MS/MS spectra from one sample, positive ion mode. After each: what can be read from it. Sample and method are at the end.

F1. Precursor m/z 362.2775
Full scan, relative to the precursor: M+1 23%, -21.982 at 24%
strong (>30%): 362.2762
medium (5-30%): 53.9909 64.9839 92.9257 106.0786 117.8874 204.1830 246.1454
Ion formula probably C23H37O3+. What was isolated is the M+1 isotope of that ion. Retention time: 4.0 min. Collision energy 23.

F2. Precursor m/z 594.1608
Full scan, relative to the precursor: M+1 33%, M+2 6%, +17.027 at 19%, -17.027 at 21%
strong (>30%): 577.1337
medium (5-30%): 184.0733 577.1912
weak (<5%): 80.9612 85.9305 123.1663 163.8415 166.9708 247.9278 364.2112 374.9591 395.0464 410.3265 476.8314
Ion formula probably C30H28NO12+. A better scan would help confirm this. Confidence 0.70. Retention time: 3.9 min. Collision energy 23.
Peaks: 577.1337 C30H25O12+; 184.0733 C9H12O4+•

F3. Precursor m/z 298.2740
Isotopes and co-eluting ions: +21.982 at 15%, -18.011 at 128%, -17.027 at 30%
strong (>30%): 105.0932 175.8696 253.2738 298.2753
Ion formula probably C18H36NO2+. Much of the strong signal is not assigned to this ion. Retention time: 4.1 min. Collision energy 23.

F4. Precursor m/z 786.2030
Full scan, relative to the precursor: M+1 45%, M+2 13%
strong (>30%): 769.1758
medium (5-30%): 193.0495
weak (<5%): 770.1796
Likely O=C1OCCOC(=O)c2ccc(cc2)C(=O)OCCOC(=O)c2ccc(cc2)C(=O)OCCOC(=O)c2ccc(cc2)C(=O)OCCOC(=O)c2ccc1cc2 (C40H32O16, [M+NH4]+). Confidence 0.72. Retention time: 4.0 min. Collision energy 23.
Peaks: 769.1758 C40H33O16+; 193.0495 C10H9O4+
Structure candidates for C40H32O16 [M+NH4]+, most likely first: O=C1OCCOC(=O)c2ccc(cc2)C(=O)OCCOC(=O)c2ccc(cc2)C(=O)OCCOC(=O)c2ccc(cc2)C(=O)OCCOC(=O)c2ccc1cc2 (0.72); something else (0.28)

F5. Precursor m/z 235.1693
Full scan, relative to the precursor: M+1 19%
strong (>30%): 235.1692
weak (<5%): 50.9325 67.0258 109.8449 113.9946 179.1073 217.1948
Ion formula probably C15H23O2+. A better scan would help confirm this. Retention time: 4.1 min. Collision energy 23.

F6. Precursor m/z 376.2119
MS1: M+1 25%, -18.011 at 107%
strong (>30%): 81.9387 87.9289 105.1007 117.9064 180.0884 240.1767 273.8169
Ion formula probably C21H30NO5+. A better scan would help confirm this. Much of the strong signal is not assigned to this ion. Retention time: 3.9 min. Collision energy 23.

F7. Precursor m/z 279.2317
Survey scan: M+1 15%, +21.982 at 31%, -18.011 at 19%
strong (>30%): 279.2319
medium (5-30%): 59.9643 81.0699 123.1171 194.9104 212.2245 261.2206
Tentatively the lipid FA 18:3 (C18H30O2, [M+H]+). Confidence 0.53. Retention time: 4.1 min. Collision energy 23.
Peaks: 279.2319 C18H31O2+ precursor; 261.2206 C18H29O+; 123.1171 C9H15+; 81.0699 C6H9+

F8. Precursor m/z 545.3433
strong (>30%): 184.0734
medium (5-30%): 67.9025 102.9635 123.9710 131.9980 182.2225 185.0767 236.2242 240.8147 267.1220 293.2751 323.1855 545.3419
Tentatively the lipid LPC 20:4 (C28H50NO7P, [M+H]+). What was isolated is the M+1 isotope of that ion. Confidence 0.69. Retention time: 3.8 min. Collision energy 23.

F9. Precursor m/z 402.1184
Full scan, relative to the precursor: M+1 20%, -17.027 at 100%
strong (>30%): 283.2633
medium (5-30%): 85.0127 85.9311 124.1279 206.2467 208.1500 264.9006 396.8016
Ion formula probably C20H20NO8+. This ion alone may not settle the call. Retention time: 4.0 min. Collision energy 23.

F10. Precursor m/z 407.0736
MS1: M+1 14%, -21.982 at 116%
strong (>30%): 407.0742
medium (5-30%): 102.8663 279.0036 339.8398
Ion formula probably C20H16NaO8+. This ion alone may not settle the call. Retention time: 4.0 min. Collision energy 23.

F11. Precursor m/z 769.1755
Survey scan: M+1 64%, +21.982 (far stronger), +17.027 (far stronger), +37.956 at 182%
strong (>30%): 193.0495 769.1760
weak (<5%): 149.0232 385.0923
Ion formula probably C40H33O16+. This ion alone may not settle the call. Confidence 0.83. Retention time: 4.0 min. Collision energy 23.
Peaks: 769.1760 C40H33O16+ precursor; 193.0495 C10H9O4+

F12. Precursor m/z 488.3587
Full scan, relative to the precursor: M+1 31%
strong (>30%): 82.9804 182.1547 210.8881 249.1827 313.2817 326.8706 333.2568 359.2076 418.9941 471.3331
Ion formula probably C26H50NO7+. A better scan would help confirm this. Retention time: 3.8 min. Collision energy 23.

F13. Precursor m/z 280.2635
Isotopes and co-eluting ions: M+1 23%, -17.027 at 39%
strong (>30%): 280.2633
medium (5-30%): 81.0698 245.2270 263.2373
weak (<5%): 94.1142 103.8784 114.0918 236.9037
Tentatively the lipid FA 18:2 amide (C18H33NO, [M+H]+). Confidence 0.53. Retention time: 4.1 min. Collision energy 23.
Peaks: 280.2633 C18H34NO+ precursor; 263.2373 C18H31O+; 245.2270 C18H29+; 114.0918 C6H12NO+; 81.0698 C6H9+

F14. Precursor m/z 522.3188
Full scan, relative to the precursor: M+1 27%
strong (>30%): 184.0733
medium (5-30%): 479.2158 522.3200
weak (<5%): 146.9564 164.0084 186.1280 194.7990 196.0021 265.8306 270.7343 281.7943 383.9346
Ion formula probably C25H49NO8P+. Class: Glycerophospholipids. Confidence 0.68. Retention time: 3.8 min. Collision energy 23.
Peaks: 522.3200 C25H49NO8P+ precursor; 184.0733 C5H15NO4P+

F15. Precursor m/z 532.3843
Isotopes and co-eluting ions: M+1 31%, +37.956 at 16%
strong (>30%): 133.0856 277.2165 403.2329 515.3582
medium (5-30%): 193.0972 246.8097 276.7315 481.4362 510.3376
[M+NH4]+ of C28H50O8; best candidate, uncertain: CC(C)(C)CC(C)(C)c1ccc(OCCOCCOCCOCCOCCOCCOCCO)cc1. Class: Benzene and substituted derivatives. Confidence 0.68. Retention time: 3.8 min. Collision energy 23.
Peaks: 515.3582 C28H51O8+; 403.2329 C20H35O8+; 277.2165 C18H29O2+
Structure candidates for C28H50O8 [M+NH4]+, most likely first: CC(C)(C)CC(C)(C)c1ccc(OCCOCCOCCOCCOCCOCCOCCO)cc1 (0.68); CCCCCC(C)(C)c1ccc(OCCOCCOCCOCCOCCOCCOCCO)cc1 (0.05); something else (0.27)

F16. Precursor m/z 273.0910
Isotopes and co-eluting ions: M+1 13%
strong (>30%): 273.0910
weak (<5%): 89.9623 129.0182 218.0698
Ion formula probably C19H13O2+. A better scan would help confirm this. Retention time: 4.1 min. Collision energy 23.

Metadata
Sample origin: Homo sapiens
Instrument: Thermo Orbitrap Exploris 240
Study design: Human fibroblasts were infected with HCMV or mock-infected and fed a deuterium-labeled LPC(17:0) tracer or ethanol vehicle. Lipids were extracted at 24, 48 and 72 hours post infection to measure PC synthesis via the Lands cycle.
Strain: HFF-hTERT fibroblasts
Material: cultured fibroblast cells
Treatment: mock infection
Time: 24 hours post infection
Run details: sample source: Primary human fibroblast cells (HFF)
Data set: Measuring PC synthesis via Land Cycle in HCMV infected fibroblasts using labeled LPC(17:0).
